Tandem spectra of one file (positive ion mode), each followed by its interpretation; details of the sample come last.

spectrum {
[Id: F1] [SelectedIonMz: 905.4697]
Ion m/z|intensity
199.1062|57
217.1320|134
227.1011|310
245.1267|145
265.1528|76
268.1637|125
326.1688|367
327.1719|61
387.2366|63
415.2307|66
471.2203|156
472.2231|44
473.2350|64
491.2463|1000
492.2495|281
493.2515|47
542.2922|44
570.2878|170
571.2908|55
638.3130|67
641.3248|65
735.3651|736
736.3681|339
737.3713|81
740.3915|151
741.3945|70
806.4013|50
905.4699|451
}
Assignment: Tentatively CC(NC(=O)C(NC(=O)C(N)Cc1ccccc1)C(C)C)C(=O)N1CCCC1C(=O)NC(Cc1ccccc1)C(=O)N1CCCC1C(=O)NC(CCC(=O)O)C(=O)NC(C(=O)O)C(C)C or a related isomer (C46H64N8O11, [M+H]+). Likely class: Carboxylic acids and derivatives. A better scan would help confirm this. Eluted at 4.1 min.
Fragment ions: 217.1320 C13H17N2O+ | 268.1637 C13H22N3O3+ | 905.4699 precursor
Possible structures for C46H64N8O11 [M+H]+ (probability): CC(NC(=O)C(NC(=O)C(N)Cc1ccccc1)C(C)C)C(=O)N1CCCC1C(=O)NC(Cc1ccccc1)C(=O)N1CCCC1C(=O)NC(CCC(=O)O)C(=O)NC(C(=O)O)C(C)C 0.58 | other 0.42

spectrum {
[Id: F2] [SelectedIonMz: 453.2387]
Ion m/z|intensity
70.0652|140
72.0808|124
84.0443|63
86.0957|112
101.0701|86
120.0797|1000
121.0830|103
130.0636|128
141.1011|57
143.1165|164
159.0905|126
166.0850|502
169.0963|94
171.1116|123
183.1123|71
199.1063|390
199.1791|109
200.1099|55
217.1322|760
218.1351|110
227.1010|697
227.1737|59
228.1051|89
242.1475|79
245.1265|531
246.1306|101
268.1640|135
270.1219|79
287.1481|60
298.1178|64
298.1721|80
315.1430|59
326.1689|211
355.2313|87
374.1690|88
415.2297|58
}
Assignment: Ranked ion formulas (unconfirmed): C26H33N2O5+ (score 0.14, explains 93%); C23H37N2O5S+ (score 0.10, explains 97%). By mass alone: 101.0701 C4H9N2O+, 86.0957 C5H12N+, 72.0808 C4H10N+, 70.0652 C4H8N+. Eluted at 4.1 min.

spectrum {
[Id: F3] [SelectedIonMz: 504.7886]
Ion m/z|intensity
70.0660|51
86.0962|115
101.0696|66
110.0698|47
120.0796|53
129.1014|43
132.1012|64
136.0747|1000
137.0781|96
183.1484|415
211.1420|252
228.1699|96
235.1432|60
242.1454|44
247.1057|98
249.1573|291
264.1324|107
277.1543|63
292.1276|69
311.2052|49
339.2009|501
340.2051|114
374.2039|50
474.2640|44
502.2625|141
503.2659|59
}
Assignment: By mass alone: 101.0696 C4H9N2O+, 86.0962 C5H12N+, 70.0660 C4H8N+. Eluted at 4.3 min.

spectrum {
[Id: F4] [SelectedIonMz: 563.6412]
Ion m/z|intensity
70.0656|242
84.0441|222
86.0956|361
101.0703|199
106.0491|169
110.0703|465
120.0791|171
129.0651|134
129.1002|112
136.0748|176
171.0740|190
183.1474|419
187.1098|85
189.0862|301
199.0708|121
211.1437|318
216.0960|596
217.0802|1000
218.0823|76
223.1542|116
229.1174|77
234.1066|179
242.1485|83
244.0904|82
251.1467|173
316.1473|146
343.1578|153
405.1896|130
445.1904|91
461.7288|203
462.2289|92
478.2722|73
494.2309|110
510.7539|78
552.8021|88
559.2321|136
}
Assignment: By mass alone: 106.0491 C3H8NO3+, 101.0703 C4H9N2O+, 86.0956 C5H12N+, 70.0656 C4H8N+. Often a marker: 86.0956 (leucine or isoleucine immonium), 70.0656 (proline immonium); isomers are possible. Eluted at 4.3 min.

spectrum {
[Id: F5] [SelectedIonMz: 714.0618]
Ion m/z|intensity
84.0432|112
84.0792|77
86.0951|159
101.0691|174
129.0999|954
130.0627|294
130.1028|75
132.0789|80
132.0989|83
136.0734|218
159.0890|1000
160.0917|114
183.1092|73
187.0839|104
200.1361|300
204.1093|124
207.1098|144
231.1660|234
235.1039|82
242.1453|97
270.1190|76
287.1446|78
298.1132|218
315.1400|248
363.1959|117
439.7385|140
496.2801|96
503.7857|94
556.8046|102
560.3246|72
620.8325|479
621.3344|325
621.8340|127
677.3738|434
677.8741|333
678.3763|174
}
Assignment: By mass alone: 101.0691 C4H9N2O+, 86.0951 C5H12N+, 84.0792 C5H10N+. Often a marker: 86.0951 (leucine or isoleucine immonium); isomers are possible. Eluted at 4.1 min.

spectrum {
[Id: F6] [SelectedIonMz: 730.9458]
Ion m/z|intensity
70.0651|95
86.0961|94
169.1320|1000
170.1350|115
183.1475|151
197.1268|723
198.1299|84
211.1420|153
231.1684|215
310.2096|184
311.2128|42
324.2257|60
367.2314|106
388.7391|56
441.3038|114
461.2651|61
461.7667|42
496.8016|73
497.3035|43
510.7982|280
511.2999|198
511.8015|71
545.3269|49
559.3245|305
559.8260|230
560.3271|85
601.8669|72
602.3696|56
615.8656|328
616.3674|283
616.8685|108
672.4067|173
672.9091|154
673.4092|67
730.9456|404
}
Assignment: By mass alone: 86.0961 C5H12N+, 70.0651 C4H8N+. Eluted at 4.4 min.

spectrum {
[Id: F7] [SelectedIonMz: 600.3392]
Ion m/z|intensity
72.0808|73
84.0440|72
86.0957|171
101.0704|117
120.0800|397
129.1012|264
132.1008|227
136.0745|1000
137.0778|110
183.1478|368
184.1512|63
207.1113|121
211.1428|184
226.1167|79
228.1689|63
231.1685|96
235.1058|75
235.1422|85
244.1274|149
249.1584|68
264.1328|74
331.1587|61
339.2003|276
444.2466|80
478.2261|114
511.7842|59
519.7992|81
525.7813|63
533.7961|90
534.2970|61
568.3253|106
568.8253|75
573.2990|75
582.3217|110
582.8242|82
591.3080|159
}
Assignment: By mass alone: 101.0704 C4H9N2O+, 86.0957 C5H12N+, 72.0808 C4H10N+. Often a marker: 86.0957 (leucine or isoleucine immonium); isomers are possible. Eluted at 4.2 min.

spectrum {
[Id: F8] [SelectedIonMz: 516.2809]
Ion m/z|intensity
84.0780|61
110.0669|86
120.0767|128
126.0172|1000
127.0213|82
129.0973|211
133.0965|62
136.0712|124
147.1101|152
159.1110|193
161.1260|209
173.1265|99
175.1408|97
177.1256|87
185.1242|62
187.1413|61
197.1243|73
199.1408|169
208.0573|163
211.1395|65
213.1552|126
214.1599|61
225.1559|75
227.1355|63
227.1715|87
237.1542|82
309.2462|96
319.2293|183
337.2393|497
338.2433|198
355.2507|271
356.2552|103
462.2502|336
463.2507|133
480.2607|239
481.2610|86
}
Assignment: Ion formula probably C25H42NO10+. The call may need more than this one scan. Eluted at 4.1 min.
Fragment ions: 177.1256 C12H17O+ | 462.2502 C25H36NO7+ (loss of 3 H2O) | 480.2607 C25H38NO8+ (loss of 2 H2O)

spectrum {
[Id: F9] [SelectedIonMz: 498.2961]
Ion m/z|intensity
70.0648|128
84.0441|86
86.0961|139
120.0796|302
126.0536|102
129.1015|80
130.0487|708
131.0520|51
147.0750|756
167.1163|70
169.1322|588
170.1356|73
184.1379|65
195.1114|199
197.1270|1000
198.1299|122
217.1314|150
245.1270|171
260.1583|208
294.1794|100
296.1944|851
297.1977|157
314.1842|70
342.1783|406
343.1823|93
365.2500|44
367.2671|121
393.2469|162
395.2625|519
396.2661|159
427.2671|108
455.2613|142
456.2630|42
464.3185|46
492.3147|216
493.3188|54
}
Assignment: By mass alone: 86.0961 C5H12N+, 70.0648 C4H8N+. Eluted at 4.2 min.

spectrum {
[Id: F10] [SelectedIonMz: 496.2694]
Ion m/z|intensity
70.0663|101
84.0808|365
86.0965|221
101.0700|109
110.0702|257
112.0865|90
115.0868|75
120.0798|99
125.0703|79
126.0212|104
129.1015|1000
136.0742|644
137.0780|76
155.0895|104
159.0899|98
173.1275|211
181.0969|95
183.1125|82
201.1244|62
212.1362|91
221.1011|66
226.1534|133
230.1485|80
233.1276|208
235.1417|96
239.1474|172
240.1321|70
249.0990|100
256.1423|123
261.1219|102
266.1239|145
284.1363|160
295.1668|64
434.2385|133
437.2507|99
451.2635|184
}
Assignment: The ion is C26H42NO6S+. Likely class: Steroids and steroid derivatives. A better scan would help confirm this. Eluted at 4.2 min.
Fragment ions: 70.0663 C4H8N+ | 84.0808 C5H10N+ | 86.0965 C5H12N+ | 126.0212 C2H8NO3S+ | 136.0742 C8H10NO+ | 155.0895 C9H15S+ | 434.2385 C24H36NO4S+ (loss of C2H6O2)

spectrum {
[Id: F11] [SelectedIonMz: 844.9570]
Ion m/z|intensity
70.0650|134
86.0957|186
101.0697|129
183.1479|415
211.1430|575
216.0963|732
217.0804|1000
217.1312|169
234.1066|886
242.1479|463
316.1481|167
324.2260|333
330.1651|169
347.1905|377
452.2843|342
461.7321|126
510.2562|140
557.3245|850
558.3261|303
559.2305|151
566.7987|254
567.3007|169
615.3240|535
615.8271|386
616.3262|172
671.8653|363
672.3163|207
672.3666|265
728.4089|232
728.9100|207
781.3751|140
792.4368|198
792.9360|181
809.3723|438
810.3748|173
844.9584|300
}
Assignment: By mass alone: 101.0697 C4H9N2O+, 86.0957 C5H12N+, 70.0650 C4H8N+. Often a marker: 86.0957 (leucine or isoleucine immonium); isomers are possible. Eluted at 4.3 min.

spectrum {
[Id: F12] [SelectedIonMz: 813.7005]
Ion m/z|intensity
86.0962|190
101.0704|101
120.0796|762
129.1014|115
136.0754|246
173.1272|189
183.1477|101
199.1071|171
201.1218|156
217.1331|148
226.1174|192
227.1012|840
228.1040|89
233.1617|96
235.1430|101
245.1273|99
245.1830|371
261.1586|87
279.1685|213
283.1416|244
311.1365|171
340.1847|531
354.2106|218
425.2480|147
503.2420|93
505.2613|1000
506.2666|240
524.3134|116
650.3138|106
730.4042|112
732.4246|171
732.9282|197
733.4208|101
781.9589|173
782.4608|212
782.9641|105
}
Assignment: By mass alone: 101.0704 C4H9N2O+, 86.0962 C5H12N+. Often a marker: 86.0962 (leucine or isoleucine immonium); isomers are possible. Eluted at 4.2 min.

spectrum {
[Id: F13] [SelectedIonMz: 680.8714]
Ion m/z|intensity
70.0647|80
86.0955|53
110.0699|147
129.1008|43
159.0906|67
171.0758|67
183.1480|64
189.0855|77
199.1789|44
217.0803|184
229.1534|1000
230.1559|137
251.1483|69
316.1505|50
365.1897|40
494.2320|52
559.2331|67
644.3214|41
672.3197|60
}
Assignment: By mass alone: 86.0955 C5H12N+, 70.0647 C4H8N+. Eluted at 4.3 min.

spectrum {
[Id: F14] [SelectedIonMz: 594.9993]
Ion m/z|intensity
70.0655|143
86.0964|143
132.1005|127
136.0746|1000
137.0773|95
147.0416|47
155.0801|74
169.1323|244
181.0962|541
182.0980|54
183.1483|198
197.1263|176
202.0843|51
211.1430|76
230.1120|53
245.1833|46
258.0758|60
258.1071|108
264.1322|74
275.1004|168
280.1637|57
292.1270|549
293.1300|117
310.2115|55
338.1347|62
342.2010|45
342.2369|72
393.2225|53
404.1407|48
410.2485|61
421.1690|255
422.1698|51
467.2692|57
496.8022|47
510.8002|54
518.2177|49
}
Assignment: By mass alone: 86.0964 C5H12N+, 70.0655 C4H8N+. Eluted at 4.3 min.

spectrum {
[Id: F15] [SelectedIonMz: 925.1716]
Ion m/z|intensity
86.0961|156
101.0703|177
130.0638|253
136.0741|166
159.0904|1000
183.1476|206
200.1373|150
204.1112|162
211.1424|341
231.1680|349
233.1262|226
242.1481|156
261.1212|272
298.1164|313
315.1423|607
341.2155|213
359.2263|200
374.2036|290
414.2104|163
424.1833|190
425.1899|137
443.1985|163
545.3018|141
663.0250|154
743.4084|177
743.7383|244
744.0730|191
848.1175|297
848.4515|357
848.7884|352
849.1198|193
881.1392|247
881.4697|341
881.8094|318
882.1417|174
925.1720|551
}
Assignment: By mass alone: 101.0703 C4H9N2O+, 86.0961 C5H12N+. Often a marker: 86.0961 (leucine or isoleucine immonium); isomers are possible. Eluted at 4.4 min.

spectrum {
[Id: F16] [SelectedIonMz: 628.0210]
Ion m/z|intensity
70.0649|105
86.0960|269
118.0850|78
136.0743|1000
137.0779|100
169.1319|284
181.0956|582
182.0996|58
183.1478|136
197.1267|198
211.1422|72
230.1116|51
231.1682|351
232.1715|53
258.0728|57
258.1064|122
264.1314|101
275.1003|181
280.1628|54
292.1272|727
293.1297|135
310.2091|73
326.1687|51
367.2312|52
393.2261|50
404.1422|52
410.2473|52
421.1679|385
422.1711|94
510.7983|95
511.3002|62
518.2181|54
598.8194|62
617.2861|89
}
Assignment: By mass alone: 118.0850 C5H12NO2+, 86.0960 C5H12N+, 70.0649 C4H8N+. Often a marker: 86.0960 (leucine or isoleucine immonium); isomers are possible. Eluted at 4.4 min.

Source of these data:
Organism: Mus musculus
Acquired on: impact
This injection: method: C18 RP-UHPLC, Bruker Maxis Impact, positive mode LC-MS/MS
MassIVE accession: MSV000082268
